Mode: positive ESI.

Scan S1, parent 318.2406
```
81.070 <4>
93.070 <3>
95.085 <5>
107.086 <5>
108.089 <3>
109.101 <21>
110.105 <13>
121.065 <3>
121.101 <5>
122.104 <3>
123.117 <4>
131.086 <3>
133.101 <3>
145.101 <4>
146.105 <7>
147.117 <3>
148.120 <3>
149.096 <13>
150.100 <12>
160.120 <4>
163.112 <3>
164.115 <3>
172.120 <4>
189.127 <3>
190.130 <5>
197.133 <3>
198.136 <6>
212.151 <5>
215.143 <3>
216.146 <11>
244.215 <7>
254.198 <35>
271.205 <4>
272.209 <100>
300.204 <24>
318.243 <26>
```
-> The ion is C18H33NNaO2+. This ion alone may not settle the call. Eluted at 372 s.

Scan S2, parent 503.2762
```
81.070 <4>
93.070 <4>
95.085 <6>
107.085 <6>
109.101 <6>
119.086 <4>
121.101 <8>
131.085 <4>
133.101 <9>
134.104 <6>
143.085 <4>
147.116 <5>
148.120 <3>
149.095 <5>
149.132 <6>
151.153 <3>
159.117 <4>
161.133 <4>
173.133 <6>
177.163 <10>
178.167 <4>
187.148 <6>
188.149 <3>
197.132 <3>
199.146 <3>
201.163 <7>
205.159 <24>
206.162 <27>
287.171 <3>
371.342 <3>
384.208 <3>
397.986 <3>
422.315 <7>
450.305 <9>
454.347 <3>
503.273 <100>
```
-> Fragments with one fitting formula: 161.133 C12H17+, 149.132 C11H17+, 143.085 C11H11+, 119.086 C9H11+, 107.085 C8H11+, 95.085 C7H11+, 93.070 C7H9+, 81.070 C6H9+. No confident formula. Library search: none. Eluted at 435 s.

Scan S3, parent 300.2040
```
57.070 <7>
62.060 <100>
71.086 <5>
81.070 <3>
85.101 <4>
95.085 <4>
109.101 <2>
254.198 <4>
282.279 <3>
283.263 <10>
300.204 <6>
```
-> Tentative composition C20H27O2+. What was isolated is the M+1 isotope of that ion. Eluted at 439 s.

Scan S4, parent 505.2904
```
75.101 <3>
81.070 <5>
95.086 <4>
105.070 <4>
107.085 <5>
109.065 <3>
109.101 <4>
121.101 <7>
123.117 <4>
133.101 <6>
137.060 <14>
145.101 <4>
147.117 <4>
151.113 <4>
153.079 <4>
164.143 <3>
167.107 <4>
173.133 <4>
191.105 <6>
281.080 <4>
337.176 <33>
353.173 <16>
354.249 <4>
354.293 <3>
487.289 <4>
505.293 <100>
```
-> Fragments with one fitting formula: 173.133 C13H17+, 167.107 C10H15O2+, 164.143 C11H18N+, 137.060 C8H9O2+, 123.117 C9H15+, 109.101 C8H13+, 109.065 C7H9O+, 107.085 C8H11+, 105.070 C8H9+, 95.086 C7H11+, 81.070 C6H9+. No confident formula. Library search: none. Eluted at 384 s.

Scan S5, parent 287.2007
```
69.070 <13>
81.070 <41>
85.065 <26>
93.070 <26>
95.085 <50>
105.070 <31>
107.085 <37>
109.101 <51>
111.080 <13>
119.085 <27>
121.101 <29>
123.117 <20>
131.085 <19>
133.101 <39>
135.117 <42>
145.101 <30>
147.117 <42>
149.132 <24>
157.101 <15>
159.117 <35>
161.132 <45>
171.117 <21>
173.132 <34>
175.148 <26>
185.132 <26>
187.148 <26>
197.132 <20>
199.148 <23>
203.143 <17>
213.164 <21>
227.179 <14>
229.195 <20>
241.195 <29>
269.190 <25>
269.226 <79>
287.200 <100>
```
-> The ion is C19H27O2+. Eluted at 383 s.
Assigned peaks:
- 69.070 C5H9+
- 81.070 C6H9+
- 85.065 C5H9O+
- 93.070 C7H9+
- 95.085 C7H11+
- 105.070 C8H9+
- 107.085 C8H11+
- 109.101 C8H13+
- 111.080 C7H11O+
- 119.085 C9H11+
- 123.117 C9H15+
- 135.117 C10H15+
- 149.132 C11H17+
- 157.101 C12H13+
- 161.132 C12H17+
- 171.117 C13H15+
- 173.132 C13H17+
- 175.148 C13H19+
- 185.132 C14H17+
- 187.148 C14H19+
- 197.132 C15H17+
- 199.148 C15H19+
- 203.143 C14H19O+
- 213.164 C16H21+
- 227.179 C17H23+
- 229.195 C17H25+
- 241.195 C18H25+
- 269.190 C19H25O+
- 287.200 C19H27O2+ precursor

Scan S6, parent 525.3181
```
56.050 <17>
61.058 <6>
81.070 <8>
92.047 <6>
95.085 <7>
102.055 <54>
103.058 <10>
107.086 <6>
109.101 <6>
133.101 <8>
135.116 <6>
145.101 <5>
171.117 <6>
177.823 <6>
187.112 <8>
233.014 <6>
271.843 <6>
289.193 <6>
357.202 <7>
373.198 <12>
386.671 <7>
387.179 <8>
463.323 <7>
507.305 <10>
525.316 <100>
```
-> The ion is C30H46NaO6+. A better scan would help confirm this. Eluted at 396 s.

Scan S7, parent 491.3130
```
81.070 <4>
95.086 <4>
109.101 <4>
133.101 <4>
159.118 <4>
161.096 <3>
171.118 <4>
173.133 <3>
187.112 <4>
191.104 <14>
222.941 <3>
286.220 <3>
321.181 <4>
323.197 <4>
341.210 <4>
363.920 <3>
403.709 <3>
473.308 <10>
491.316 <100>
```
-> Fragments with one fitting formula: 173.133 C13H17+, 109.101 C8H13+, 95.086 C7H11+, 81.070 C6H9+. No confident formula. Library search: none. Eluted at 441 s.

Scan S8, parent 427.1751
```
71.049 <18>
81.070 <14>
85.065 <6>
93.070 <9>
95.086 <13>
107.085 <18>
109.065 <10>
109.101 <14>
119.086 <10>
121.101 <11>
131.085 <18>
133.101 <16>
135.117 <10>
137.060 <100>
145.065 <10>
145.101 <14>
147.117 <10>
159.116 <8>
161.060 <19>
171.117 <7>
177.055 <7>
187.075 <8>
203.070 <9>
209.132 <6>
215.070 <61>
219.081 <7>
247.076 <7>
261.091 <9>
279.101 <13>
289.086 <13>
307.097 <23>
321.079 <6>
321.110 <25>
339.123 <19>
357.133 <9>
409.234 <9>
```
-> C24H27O7+; most likely C24H26O7 as [M+H]+. No structure assigned. Eluted at 328 s.
Assigned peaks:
- 71.049 C4H7O+
- 81.070 C6H9+
- 85.065 C5H9O+
- 93.070 C7H9+
- 95.086 C7H11+
- 107.085 C8H11+
- 109.065 C7H9O+
- 109.101 C8H13+
- 119.086 C9H11+
- 135.117 C10H15+
- 137.060 C8H9O2+
- 145.065 C10H9O+
- 161.060 C10H9O2+
- 171.117 C13H15+
- 177.055 C10H9O3+
- 187.075 C12H11O2+
- 203.070 C12H11O3+
- 209.132 C16H17+
- 215.070 C13H11O3+
- 219.081 C16H11O+
- 247.076 C17H11O2+
- 261.091 C18H13O2+
- 279.101 C18H15O3+
- 307.097 C19H15O4+
- 339.123 C20H19O5+
- 357.133 C20H21O6+
Ranked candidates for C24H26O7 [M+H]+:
- CCCC(=O)OCC1c2cc(C=CC=O)cc(OC)c2OC1c1ccc(O)c(OC)c1 (in silico): 0.12
- something else: 0.88

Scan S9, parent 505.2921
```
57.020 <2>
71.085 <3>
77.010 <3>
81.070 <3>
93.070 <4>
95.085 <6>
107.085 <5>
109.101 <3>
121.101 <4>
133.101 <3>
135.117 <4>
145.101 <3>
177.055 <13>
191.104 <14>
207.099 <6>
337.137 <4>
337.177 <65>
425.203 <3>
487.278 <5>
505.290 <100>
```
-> Tentative composition C30H42NaO5+. This ion alone may not settle the call. Eluted at 420 s.
Assigned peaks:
- 71.085 C5H11+
- 81.070 C6H9+
- 93.070 C7H9+
- 95.085 C7H11+
- 107.085 C8H11+
- 109.101 C8H13+
- 135.117 C10H15+
- 177.055 C10H9O3+
- 191.104 C10H16NaO2+
- 207.099 C10H16NaO3+
- 337.177 C20H26NaO3+
- 505.290 C30H42NaO5+ precursor

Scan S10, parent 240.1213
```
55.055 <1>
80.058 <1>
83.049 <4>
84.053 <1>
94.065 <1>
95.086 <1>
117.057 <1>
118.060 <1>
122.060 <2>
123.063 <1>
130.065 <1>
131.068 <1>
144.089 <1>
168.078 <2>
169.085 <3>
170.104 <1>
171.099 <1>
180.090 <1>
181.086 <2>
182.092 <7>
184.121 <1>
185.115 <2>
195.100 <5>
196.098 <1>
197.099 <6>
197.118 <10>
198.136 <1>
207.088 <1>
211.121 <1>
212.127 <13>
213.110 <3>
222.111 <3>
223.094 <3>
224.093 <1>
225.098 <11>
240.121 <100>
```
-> The ion is C15H15N2O+. What was isolated is the M+1 isotope of that ion. Eluted at 334 s.

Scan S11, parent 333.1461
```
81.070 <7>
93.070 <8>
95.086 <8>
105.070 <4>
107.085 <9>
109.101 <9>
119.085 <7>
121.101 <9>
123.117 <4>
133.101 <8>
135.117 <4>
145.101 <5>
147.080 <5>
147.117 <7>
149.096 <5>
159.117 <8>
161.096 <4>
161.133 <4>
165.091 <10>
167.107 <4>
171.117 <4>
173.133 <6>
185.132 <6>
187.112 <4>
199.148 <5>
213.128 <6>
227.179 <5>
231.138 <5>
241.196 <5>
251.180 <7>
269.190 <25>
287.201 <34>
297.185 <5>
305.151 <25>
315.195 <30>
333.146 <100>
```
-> Tentative composition C20H22NaO3+. This ion alone may not settle the call. Eluted at 383 s.
Assigned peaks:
- 81.070 C6H9+
- 93.070 C7H9+
- 95.086 C7H11+
- 105.070 C8H9+
- 107.085 C8H11+
- 109.101 C8H13+
- 119.085 C9H11+
- 123.117 C9H15+
- 135.117 C10H15+
- 147.080 C10H11O+
- 149.096 C10H13O+
- 161.096 C11H13O+
- 161.133 C12H17+
- 165.091 C10H13O2+
- 167.107 C10H15O2+
- 171.117 C13H15+
- 173.133 C13H17+
- 185.132 C14H17+
- 187.112 C13H15O+
- 199.148 C15H19+
- 213.128 C15H17O+
- 231.138 C15H19O2+
- 305.151 C19H22NaO2+
- 333.146 C20H22NaO3+ precursor

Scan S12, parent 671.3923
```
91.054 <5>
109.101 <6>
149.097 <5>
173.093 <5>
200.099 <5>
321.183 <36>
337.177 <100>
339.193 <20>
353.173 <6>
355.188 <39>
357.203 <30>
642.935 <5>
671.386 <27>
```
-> C40H56NaO7+; most likely C40H56O7 as [M+Na]+. No structure assigned. Eluted at 435 s.
Assigned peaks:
- 91.054 C7H7+
- 109.101 C8H13+
- 149.097 C10H13O+
- 321.183 C20H26NaO2+
- 337.177 C20H26NaO3+
- 339.193 C20H28NaO3+
- 353.173 C20H26NaO4+
- 355.188 C20H28NaO4+
- 357.203 C20H30NaO4+
- 671.386 C40H56NaO7+ precursor

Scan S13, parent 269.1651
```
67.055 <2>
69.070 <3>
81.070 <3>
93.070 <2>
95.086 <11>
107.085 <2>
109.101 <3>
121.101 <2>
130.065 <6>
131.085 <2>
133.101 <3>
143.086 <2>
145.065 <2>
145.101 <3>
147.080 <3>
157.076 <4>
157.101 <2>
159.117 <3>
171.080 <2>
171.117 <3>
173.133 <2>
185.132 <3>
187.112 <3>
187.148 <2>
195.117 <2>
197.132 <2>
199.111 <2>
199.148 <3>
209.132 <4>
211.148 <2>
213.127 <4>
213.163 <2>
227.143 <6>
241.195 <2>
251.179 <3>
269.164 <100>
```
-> Ranked ion formulas (unconfirmed): C17H21N2O+ 0.55. The first would be C17H20N2O as [M+H]+. Assuming C17H21N2O+: assigned ions: 227.143 C16H19O+, 213.163 C16H21+, 213.127 C15H17O+, 211.148 C16H19+, 209.132 C16H17+, 199.148 C15H19+, 199.111 C14H15O+, 197.132 C15H17+, 195.117 C15H15+, 187.148 C14H19+, 187.112 C13H15O+, 185.132 C14H17+, 173.133 C13H17+, 171.117 C13H15+, 171.080 C12H11O+, 157.101 C12H13+, 157.076 C10H9N2+, 147.080 C10H11O+, 145.065 C10H9O+, 143.086 C11H11+, 130.065 C9H8N+, 109.101 C8H13+, 107.085 C8H11+, 95.086 C7H11+, 93.070 C7H9+, 81.070 C6H9+, 69.070 C5H9+, 67.055 C5H7+. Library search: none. Eluted at 377 s.

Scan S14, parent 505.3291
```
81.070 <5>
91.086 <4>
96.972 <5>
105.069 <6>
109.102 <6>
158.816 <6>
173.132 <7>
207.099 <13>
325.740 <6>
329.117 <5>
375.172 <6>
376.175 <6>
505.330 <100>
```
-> Tentative composition C31H46NaO4+. This ion alone may not settle the call. Eluted at 444 s.
Assigned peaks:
- 81.070 C6H9+
- 105.069 C8H9+
- 109.102 C8H13+
- 173.132 C13H17+
- 207.099 C10H16NaO3+
- 505.330 C31H46NaO4+ precursor

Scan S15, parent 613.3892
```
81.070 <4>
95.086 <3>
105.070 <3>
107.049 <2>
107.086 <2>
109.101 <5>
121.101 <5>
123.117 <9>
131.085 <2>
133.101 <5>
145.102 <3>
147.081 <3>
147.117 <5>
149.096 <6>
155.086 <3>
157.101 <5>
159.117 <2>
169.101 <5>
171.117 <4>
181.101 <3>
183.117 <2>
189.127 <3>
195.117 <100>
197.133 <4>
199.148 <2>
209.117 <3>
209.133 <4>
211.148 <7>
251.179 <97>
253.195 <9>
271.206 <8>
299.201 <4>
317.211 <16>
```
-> Ranked ion formulas (unconfirmed): C40H53O5+ 0.69. The first would be C40H52O5 as [M+H]+. Assuming C40H53O5+: peaks explained: 317.211 C20H29O3+, 271.206 C19H27O+, 253.195 C19H25+, 251.179 C19H23+, 211.148 C16H19+, 209.133 C16H17+, 195.117 C15H15+, 171.117 C13H15+, 169.101 C13H13+, 157.101 C12H13+, 149.096 C10H13O+, 123.117 C9H15+, 109.101 C8H13+. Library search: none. Eluted at 396 s.

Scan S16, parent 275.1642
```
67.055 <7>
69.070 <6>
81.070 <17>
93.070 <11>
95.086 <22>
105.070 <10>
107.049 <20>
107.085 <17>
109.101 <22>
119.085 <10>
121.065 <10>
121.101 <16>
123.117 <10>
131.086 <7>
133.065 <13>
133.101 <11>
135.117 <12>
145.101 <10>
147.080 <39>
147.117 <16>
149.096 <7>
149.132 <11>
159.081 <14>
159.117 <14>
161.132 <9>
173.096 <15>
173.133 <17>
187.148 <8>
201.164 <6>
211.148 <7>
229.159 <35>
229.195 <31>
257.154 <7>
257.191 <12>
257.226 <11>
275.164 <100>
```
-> Tentatively Podocarpic acid, CC1(C(=O)O)CCCC2(C)c3cc(O)ccc3CCC12 or a related isomer (C17H22O3, [M+H]+). Eluted at 412 s.
Assigned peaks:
- 67.055 C5H7+
- 69.070 C5H9+
- 81.070 C6H9+
- 93.070 C7H9+
- 95.086 C7H11+
- 105.070 C8H9+
- 107.049 C7H7O+
- 107.085 C8H11+
- 109.101 C8H13+
- 119.085 C9H11+
- 121.065 C8H9O+
- 123.117 C9H15+
- 133.065 C9H9O+
- 135.117 C10H15+
- 147.080 C10H11O+
- 149.096 C10H13O+
- 149.132 C11H17+
- 159.081 C11H11O+
- 161.132 C12H17+
- 173.096 C12H13O+
- 173.133 C13H17+
- 187.148 C14H19+
- 201.164 C15H21+
- 211.148 C16H19+
- 229.159 C16H21O+
- 257.154 C17H21O2+
- 275.164 C17H23O3+ precursor
Ranked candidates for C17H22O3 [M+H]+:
- Podocarpic acid, CC1(C(=O)O)CCCC2(C)c3cc(O)ccc3CCC12: 0.33
- 13-Hydroxy-8,11,13-podocarpatrien-18-oic acid, CC1(C(=O)O)CCCC2(C)c3ccc(O)cc3CCC12: 0.16
- something else: 0.51

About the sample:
Source given for the study: environmental samples
Instrument: Q Exactive
Preparation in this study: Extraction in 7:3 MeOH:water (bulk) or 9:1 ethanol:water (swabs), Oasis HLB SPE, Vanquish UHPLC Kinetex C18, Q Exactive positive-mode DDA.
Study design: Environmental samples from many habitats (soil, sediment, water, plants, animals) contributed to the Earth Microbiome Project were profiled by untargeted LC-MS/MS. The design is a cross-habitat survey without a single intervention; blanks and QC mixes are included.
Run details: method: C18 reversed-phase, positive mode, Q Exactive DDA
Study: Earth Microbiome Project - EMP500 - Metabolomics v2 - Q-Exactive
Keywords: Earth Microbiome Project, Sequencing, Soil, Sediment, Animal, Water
